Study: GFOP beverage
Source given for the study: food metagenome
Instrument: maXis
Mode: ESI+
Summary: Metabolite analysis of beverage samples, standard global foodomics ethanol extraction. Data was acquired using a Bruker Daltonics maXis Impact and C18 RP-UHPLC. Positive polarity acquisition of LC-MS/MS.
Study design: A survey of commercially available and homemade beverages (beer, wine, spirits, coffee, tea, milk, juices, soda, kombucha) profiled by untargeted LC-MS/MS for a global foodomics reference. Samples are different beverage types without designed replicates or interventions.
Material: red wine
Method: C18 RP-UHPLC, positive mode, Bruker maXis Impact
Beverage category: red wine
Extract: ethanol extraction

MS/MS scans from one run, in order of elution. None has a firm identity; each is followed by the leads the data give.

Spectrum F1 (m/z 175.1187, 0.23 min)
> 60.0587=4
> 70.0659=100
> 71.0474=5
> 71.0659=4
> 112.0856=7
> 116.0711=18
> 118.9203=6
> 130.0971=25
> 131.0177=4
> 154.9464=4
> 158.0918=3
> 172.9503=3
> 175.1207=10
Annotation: Likely Arginine, NC(N)=NCCCC(N)C(=O)O (C6H14N4O2, [M+H]+). Likely class: Carboxylic acids and derivatives. Confidence 0.84.
Peaks: 70.0659 = C4H8N+; 116.0711 = C5H10NO2+ (*CCCC(N)C(=O)O); 130.0971 = C5H12N3O+ (loss of CH3NO)
Ranked candidates for C6H14N4O2 [M+H]+: Arginine, NC(N)=NCCCC(N)C(=O)O, p=84%; none of these, p=16%

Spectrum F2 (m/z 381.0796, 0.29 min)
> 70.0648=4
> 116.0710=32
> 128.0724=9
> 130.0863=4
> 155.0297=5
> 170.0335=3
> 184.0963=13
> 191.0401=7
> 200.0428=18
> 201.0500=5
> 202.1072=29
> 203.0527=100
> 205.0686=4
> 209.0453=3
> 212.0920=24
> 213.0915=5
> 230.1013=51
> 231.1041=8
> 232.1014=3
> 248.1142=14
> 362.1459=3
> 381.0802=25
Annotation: The ion is C15H18NaO10+. A better scan would help confirm this. Much of the strong signal is not assigned to this ion.

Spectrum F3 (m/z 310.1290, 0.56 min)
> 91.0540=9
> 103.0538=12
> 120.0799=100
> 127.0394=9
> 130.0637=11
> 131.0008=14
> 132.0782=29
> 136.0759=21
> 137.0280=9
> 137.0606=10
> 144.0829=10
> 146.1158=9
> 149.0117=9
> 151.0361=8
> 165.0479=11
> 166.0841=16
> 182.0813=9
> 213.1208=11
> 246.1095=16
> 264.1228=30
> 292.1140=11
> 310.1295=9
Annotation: Ion formula probably C15H20NO6+. Likely class: Carboxylic acids and derivatives. Confidence 0.89.
Peaks: 91.0540 = C7H7+; 103.0538 = C8H7+; 120.0799 = C8H10N+; 127.0394 = C6H7O3+; 136.0759 = C8H10NO+; 182.0813 = C9H12NO3+; 264.1228 = C14H18NO4+ (loss of CH2O2); 310.1295 = precursor
Ranked candidates for C15H19NO6 [M+H]+: CC(O)C(=O)NC(Cc1ccccc1)C(=O)OC(C)C(=O)O, p=15%; none of these, p=85%

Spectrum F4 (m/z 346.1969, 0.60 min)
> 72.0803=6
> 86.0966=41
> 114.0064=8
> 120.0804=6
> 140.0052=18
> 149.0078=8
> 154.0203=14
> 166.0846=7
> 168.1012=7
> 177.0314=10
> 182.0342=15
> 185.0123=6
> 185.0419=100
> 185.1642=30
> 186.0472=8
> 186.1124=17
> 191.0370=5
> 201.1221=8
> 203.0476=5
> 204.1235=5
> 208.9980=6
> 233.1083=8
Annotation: C15H28N3O6+; most likely C15H27N3O6 as [M+H]+. No structure assigned. A better scan would help confirm this. Confidence 0.90.
Peaks: 72.0803 = C4H10N+; 86.0966 = C5H12N+; 120.0804 = C8H10N+; 149.0078 = C4H5O6+; 168.1012 = C9H14NO2+; 185.0419 = C6H7N3O4+•; 185.1642 = C10H21N2O+; 186.1124 = C9H16NO3+; 201.1221 = C9H17N2O3+; 204.1235 = C9H18NO4+

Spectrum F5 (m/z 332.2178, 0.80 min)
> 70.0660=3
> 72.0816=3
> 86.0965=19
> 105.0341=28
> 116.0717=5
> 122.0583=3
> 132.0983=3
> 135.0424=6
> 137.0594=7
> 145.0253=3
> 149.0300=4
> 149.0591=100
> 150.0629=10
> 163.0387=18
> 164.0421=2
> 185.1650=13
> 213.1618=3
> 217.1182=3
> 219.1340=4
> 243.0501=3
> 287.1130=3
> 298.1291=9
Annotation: C15H30N3O5+; most likely C15H29N3O5 as [M+H]+. No structure assigned. Confidence 0.73.
Peaks: 86.0965 = C5H12N+; 105.0341 = C7H5O+; 137.0594 = C8H9O2+; 149.0591 = C9H9O2+; 163.0387 = C9H7O3+; 185.1650 = C10H21N2O+; 219.1340 = C9H19N2O4+

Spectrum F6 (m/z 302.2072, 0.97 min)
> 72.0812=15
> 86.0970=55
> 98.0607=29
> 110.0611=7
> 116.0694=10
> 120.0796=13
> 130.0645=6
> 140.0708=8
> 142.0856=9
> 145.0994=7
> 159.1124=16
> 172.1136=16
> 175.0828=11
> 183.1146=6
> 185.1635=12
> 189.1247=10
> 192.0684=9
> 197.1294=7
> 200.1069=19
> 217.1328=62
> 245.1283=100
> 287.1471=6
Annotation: Ion formula probably C14H28N3O4+. Confidence 0.65.
Peaks: 72.0812 = C4H10N+; 86.0970 = C5H12N+; 98.0607 = C5H8NO+; 116.0694 = C5H10NO2+; 120.0796 = C8H10N+; 130.0645 = C9H8N+; 140.0708 = C7H10NO2+; 142.0856 = C7H12NO2+; 159.1124 = C7H15N2O2+; 185.1635 = C10H21N2O+; 189.1247 = C11H15N3+•; 217.1328 = C13H17N2O+ (loss of CH11NO3)

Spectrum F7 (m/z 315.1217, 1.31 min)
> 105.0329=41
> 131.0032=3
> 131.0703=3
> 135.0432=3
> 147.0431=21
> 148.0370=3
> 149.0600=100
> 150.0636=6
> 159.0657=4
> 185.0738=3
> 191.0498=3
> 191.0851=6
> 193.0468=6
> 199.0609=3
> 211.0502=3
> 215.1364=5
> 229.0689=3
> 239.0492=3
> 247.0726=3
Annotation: [M+H]+ of C18H18O5; probably Diethylene glycol dibenzoate, O=C(OCCOCCOC(=O)c1ccccc1)c1ccccc1 or a near isomer. Confidence 0.71.
Peaks: 105.0329 = C7H5O+; 147.0431 = C9H7O2+; 149.0600 = C9H9O2+; 159.0657 = C7H11O4+; 191.0851 = C15H11+
Ranked candidates for C18H18O5 [M+H]+: Diethylene glycol dibenzoate, O=C(OCCOCCOC(=O)c1ccccc1)c1ccccc1, p=44%; none of these, p=56%

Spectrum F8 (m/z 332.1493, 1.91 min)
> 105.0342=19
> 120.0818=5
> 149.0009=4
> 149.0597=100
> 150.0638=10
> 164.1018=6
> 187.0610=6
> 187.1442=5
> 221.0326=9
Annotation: [M+NH4]+ of C18H18O5; a weak lead is Diethylene glycol dibenzoate, O=C(OCCOCCOC(=O)c1ccccc1)c1ccccc1 or something close to it. This ion alone may not settle the call. Confidence 0.51.
Peaks: 105.0342 = C7H5O+; 149.0597 = C9H9O2+

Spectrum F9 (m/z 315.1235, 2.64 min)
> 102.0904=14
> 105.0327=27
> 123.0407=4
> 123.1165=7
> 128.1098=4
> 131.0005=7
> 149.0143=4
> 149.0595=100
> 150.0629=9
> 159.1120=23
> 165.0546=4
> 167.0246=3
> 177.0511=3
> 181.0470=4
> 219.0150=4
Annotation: Likely Diethylene glycol dibenzoate, O=C(OCCOCCOC(=O)c1ccccc1)c1ccccc1 (C18H18O5, [M+H]+). Confidence 0.71.
Peaks: 105.0327 = C7H5O+ benzoyl; 149.0595 = C9H9O2+ (*CCOC(=O)c1ccccc1)
Ranked candidates for C18H18O5 [M+H]+: Diethylene glycol dibenzoate, O=C(OCCOCCOC(=O)c1ccccc1)c1ccccc1, p=71%; none of these, p=29%

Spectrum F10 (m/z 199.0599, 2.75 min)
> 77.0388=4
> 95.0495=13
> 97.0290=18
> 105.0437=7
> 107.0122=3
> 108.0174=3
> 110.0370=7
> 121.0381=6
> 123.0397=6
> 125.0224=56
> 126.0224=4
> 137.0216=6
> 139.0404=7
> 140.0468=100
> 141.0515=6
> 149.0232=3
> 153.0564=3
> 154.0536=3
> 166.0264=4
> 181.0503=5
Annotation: [M+H]+ of C9H10O5; best candidate, uncertain: Syringic acid, COc1cc(C(=O)O)cc(OC)c1O. Likely class: Benzene and substituted derivatives. Confidence 0.61.
Peaks: 77.0388 = C6H5+; 95.0495 = C6H7O+; 97.0290 = C5H5O2+; 125.0224 = C6H5O3+ (loss of C3H6O2); 140.0468 = C7H8O3+•
Ranked candidates for C9H10O5 [M+H]+: Syringic acid, COc1cc(C(=O)O)cc(OC)c1O, p=61%; none of these, p=39%

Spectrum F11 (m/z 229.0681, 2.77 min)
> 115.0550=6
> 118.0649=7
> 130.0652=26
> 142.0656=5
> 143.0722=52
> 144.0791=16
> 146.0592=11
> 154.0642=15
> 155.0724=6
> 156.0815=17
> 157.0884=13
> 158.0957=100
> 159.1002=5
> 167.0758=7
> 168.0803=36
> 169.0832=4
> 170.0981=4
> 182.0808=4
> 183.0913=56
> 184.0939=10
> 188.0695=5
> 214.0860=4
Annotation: No confident match or formula.

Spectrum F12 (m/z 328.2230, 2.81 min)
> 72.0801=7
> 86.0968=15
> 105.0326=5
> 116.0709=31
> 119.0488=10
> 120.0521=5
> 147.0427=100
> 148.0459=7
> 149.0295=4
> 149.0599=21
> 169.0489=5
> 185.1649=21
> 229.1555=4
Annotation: [M+H]+ of C16H29N3O4; a weak lead is Ile-Val-Pro, CCC(C)C(N)C(=O)NC(C(=O)N1CCCC1C(=O)O)C(C)C or something close to it. Likely class: Carboxylic acids and derivatives. Confidence 0.52.
Peaks: 72.0801 = C4H10N+; 86.0968 = C5H12N+; 105.0326 = C7H5O+; 116.0709 = C5H10NO2+; 119.0488 = C8H7O+; 147.0427 = C7H5N3O+•; 149.0599 = C9H9O2+; 169.0489 = C8H9O4+; 185.1649 = C10H21N2O+

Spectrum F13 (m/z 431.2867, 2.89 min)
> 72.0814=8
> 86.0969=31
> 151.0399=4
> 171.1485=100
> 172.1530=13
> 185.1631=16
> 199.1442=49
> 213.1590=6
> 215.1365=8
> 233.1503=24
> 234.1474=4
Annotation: C20H39N4O6+; most likely C20H38N4O6 as [M+H]+. No structure assigned. Confidence 0.99.
Peaks: 72.0814 = C4H10N+; 86.0969 = C5H12N+; 171.1485 = C9H19N2O+; 199.1442 = C10H19N2O2+; 213.1590 = C11H21N2O2+; 233.1503 = C10H21N2O4+
Ranked candidates for C20H38N4O6 [M+H]+: CC(C)CC(NC(=O)C(NC(=O)C(N)C(C)C)C(C)C)C(=O)NC(C(=O)O)C(C)O (in silico), p=8%; CCC(C)C(NC(=O)C(NC(=O)C(N)C(C)C)C(C)C)C(=O)NC(C(=O)O)C(C)O (in silico), p=5%; none of these, p=87%

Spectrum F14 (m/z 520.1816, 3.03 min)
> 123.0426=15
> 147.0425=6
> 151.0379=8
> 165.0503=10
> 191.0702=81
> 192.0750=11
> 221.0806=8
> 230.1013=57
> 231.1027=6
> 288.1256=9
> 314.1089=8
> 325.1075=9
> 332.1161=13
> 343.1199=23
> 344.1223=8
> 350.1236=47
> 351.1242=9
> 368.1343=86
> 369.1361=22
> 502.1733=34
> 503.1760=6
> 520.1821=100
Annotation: C25H30NO11+; most likely C25H29NO11 as [M+H]+. No structure assigned. Confidence 0.89.
Peaks: 151.0379 = C8H7O3+; 191.0702 = C11H11O3+; 221.0806 = C12H13O4+; 230.1013 = C10H16NO5+; 314.1089 = C10H20NO10+; 325.1075 = C19H17O5+; 343.1199 = C22H17NO3+•; 350.1236 = C17H20NO7+; 368.1343 = C17H22NO8+; 520.1821 = precursor

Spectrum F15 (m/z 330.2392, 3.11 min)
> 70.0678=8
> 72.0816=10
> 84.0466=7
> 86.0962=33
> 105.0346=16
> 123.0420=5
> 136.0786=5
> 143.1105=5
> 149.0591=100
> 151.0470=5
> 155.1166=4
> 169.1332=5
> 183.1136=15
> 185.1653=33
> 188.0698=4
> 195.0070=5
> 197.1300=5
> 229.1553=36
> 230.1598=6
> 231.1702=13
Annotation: C16H32N3O4+; most likely C16H31N3O4 as [M+H]+. No structure assigned. A better scan would help confirm this. Confidence 0.91.
Peaks: 72.0816 = C4H10N+; 86.0962 = C5H12N+; 149.0591 = C9H9O2+; 169.1332 = C9H17N2O+; 185.1653 = C10H21N2O+; 229.1553 = C11H21N2O3+; 231.1702 = C11H23N2O3+ (loss of C5H9NO)

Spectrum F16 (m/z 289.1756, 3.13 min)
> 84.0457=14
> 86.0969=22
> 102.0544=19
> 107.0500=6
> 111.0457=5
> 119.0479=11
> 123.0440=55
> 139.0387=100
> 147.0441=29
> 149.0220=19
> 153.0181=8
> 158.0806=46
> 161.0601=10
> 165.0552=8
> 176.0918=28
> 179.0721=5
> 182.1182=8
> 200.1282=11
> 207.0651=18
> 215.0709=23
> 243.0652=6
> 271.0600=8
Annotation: C13H25N2O5+; most likely C13H24N2O5 as [M+H]+. No structure assigned. A better scan would help confirm this. Confidence 0.75.
Peaks: 86.0969 = C5H12N+; 102.0544 = C4H8NO2+; 119.0479 = C8H7O+; 123.0440 = C7H7O2+; 139.0387 = C7H7O3+; 147.0441 = C9H7O2+; 149.0220 = C8H5O3+; 153.0181 = C7H5O4+; 158.0806 = C7H12NO3+; 161.0601 = C10H9O2+; 176.0918 = C7H14NO4+; 200.1282 = C10H18NO3+ (loss of C3H7NO2)

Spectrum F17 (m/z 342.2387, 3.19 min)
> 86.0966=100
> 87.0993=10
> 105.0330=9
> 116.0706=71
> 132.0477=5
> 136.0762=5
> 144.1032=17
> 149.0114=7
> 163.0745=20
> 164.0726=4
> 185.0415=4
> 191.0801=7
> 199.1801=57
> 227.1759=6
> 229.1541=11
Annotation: [M+H]+ of C17H31N3O4; a weak lead is Ile-Ile-Pro, CCC(C)C(N)C(=O)NC(C(=O)N1CCCC1C(=O)O)C(C)CC or something close to it. Confidence 0.50.
Peaks: 86.0966 = C5H12N+; 105.0330 = C7H5O+; 116.0706 = C5H10NO2+; 136.0762 = C8H10NO+; 163.0745 = C10H11O2+; 199.1801 = C11H23N2O+; 227.1759 = C12H23N2O2+; 229.1541 = C11H21N2O3+
Ranked candidates for C17H31N3O4 [M+H]+: Ile-Ile-Pro, CCC(C)C(N)C(=O)NC(C(=O)N1CCCC1C(=O)O)C(C)CC, p=6%; Ile-Leu-Pro, CCC(C)C(N)C(=O)NC(CC(C)C)C(=O)N1CCCC1C(=O)O, p=4%; none of these, p=90%

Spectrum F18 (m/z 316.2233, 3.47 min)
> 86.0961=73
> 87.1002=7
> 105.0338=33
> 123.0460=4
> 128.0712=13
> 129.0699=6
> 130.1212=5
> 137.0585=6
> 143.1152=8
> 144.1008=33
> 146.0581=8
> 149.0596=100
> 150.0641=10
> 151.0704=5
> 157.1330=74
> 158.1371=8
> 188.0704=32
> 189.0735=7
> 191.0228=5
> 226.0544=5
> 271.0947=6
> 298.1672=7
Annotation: Ion formula probably C15H30N3O4+. Confidence 0.61.
Peaks: 86.0961 = C5H12N+; 105.0338 = C7H5O+; 128.0712 = C6H10NO2+; 129.0699 = C10H9+; 144.1008 = C7H14NO2+; 149.0596 = C9H9O2+; 151.0704 = C4H11N2O4+; 157.1330 = C8H17N2O+

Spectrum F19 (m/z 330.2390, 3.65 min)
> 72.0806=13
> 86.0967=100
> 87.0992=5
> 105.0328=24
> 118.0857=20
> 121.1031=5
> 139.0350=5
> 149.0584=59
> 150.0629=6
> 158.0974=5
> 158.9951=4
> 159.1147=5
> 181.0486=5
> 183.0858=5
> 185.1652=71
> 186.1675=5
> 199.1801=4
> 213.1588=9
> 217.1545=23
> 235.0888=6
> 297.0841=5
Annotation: [M+H]+ of C16H31N3O4; a weak lead is Ile-Val-Val, CCC(C)C(N)C(=O)NC(C(=O)NC(C(=O)O)C(C)C)C(C)C or something close to it. Likely class: Polypeptides. Confidence 0.51.
Peaks: 72.0806 = C4H10N+; 86.0967 = C5H12N+; 105.0328 = C7H5O+; 118.0857 = C5H12NO2+; 181.0486 = C9H9O4+; 185.1652 = C10H21N2O+; 199.1801 = C11H23N2O+; 213.1588 = C11H21N2O2+; 217.1545 = C10H21N2O3+
Ranked candidates for C16H31N3O4 [M+H]+: Ile-Val-Val, CCC(C)C(N)C(=O)NC(C(=O)NC(C(=O)O)C(C)C)C(C)C, p=24%; Leu-Val-Val, CC(C)CC(N)C(=O)NC(C(=O)NC(C(=O)O)C(C)C)C(C)C, p=12%; none of these, p=64%

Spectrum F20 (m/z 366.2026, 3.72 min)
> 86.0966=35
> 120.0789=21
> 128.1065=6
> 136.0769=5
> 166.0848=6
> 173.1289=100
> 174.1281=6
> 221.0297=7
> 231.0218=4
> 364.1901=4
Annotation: [M+H]+ of C18H27N3O5; a weak lead is Ser-Leu-Phe, CC(C)CC(NC(=O)C(N)CO)C(=O)NC(Cc1ccccc1)C(=O)O or something close to it. Likely class: Polypeptides. Confidence 0.53.
Peaks: 86.0966 = C5H12N+; 128.1065 = C7H14NO+; 173.1289 = C8H17N2O2+; 174.1281 = C12H16N+
Ranked candidates for C18H27N3O5 [M+H]+: Ser-Leu-Phe, CC(C)CC(NC(=O)C(N)CO)C(=O)NC(Cc1ccccc1)C(=O)O, p=26%; Ser-Ile-Phe, CCC(C)C(NC(=O)C(N)CO)C(=O)NC(Cc1ccccc1)C(=O)O, p=7%; none of these, p=67%

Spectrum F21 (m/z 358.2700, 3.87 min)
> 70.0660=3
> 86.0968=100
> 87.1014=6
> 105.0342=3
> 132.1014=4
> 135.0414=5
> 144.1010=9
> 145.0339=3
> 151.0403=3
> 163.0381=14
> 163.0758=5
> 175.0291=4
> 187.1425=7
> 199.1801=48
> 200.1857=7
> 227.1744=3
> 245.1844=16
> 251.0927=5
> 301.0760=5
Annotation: C18H36N3O4+; most likely C18H35N3O4 as [M+H]+. No structure assigned. Confidence 0.95.
Peaks: 86.0968 = C5H12N+; 132.1014 = C6H14NO2+; 144.1010 = C7H14NO2+; 163.0381 = C9H7O3+; 163.0758 = C10H11O2+; 199.1801 = C11H23N2O+; 245.1844 = C12H25N2O3+
Ranked candidates for C18H35N3O4 [M+H]+: Leu-leu-leu, CC(C)CC(N)C(=O)NC(CC(C)C)C(=O)NC(CC(C)C)C(=O)O, p=15%; Ile-Ile-Ile, CCC(C)C(N)C(=O)NC(C(=O)NC(C(=O)O)C(C)CC)C(C)CC, p=4%; none of these, p=81%

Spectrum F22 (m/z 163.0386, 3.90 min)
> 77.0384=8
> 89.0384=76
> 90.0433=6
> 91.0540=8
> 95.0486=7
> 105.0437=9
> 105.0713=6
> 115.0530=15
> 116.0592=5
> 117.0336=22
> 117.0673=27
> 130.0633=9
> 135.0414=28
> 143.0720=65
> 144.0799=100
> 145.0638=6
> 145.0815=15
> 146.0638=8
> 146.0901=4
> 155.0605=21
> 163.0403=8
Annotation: Ion formula probably C9H7O3+. Much of the strong signal is not assigned to this ion.
